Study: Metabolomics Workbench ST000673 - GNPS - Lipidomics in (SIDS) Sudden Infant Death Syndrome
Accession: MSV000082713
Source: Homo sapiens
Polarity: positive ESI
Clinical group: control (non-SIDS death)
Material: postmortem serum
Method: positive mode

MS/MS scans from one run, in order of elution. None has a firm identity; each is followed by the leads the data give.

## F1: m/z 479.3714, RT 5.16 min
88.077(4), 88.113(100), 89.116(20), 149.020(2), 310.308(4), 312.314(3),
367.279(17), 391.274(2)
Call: Best ion formula, uncertain: C27H52NaO5+. This ion alone may not settle the call.

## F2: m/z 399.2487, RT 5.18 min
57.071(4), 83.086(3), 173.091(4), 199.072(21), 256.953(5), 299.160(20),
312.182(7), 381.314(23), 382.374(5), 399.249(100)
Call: The ion is C18H40O7P+.

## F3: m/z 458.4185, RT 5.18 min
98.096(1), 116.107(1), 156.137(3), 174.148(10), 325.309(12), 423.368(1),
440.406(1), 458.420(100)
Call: Likely formula C27H55NO4 ([M+H]+, ion C27H56NO4+). Likely class: Fatty Acyls. This scan alone may not settle the call.
Peak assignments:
  98.096 C6H12N+
  116.107 C6H14NO+
  156.137 C9H18NO+
  174.148 C9H20NO2+
  325.309 C21H41O2+
  458.420 C27H56NO4+ precursor
